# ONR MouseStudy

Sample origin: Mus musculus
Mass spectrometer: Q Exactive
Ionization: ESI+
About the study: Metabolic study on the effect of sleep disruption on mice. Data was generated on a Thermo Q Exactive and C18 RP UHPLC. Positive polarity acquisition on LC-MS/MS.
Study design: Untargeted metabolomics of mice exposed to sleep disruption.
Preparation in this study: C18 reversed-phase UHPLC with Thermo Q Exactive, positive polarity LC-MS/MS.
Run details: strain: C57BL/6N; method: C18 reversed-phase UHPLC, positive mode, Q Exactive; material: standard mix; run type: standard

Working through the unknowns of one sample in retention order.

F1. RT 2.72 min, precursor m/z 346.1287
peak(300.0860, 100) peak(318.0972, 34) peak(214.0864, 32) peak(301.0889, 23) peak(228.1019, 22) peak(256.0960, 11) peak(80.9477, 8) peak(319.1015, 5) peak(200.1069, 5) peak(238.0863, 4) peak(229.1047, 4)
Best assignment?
Best ion formula, uncertain: C18H20NO6+. A better scan would help confirm this. (p = 0.63).
Peak assignments: 318.0972 C16H16NO6+ loss of C2H4; 300.0860 C16H14NO5+ loss of C2H6O; 256.0960 C15H14NO3+ loss of C3H6O3; 238.0863 C15H12NO2+; 228.1019 C14H14NO2+; 214.0864 C13H12NO2+; 200.1069 C13H14NO+

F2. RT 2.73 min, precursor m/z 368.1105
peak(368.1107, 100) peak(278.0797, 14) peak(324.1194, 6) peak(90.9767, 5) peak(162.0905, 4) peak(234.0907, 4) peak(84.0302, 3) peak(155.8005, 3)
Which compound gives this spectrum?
Best ion formula, uncertain: C18H19NNaO6+. (p = 0.70).
Peak assignments: 368.1107 C18H19NNaO6+ (precursor); 324.1194 C17H19NNaO4+ loss of CO2; 278.0797 C15H13NNaO3+ loss of C3H6O3; 234.0907 C16H12NO+; 162.0905 C10H12NO+
Structure candidates for C18H19NO6 [M+Na]+, most likely first: CCOC(=O)N1CCC2(CC1)Oc1ccc(C=CC(=O)O)cc1C2=O: 11%; other: 89%

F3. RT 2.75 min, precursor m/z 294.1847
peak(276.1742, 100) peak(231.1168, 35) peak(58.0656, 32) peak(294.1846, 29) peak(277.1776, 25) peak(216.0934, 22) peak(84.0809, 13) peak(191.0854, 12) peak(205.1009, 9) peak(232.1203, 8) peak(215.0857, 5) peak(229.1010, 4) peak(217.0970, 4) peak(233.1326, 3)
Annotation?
[M+H]+ of C20H23NO, probably E-10-Hydroxyamitriptyline, CN(C)CCC=C1c2ccccc2CC(O)c2ccccc21. Class: Dibenzocycloheptenes. (p = 0.73).
Peak assignments: 294.1846 C20H24NO+ (precursor); 276.1742 C20H22N+ loss of H2O; 231.1168 C18H15+ loss of C2H9NO; 216.0934 C17H12+•; 205.1009 C16H13+ loss of C4H11NO; 191.0854 C15H11+; 84.0809 C5H10N+; 58.0656 C3H8N+ dimethyliminium
Structure candidates for C20H23NO [M+H]+, most likely first: E-10-Hydroxyamitriptyline, CN(C)CCC=C1c2ccccc2CC(O)c2ccccc21: 73%; CN(C)CCCC1(O)c2ccccc2C=Cc2ccccc21: 5%; other: 22%
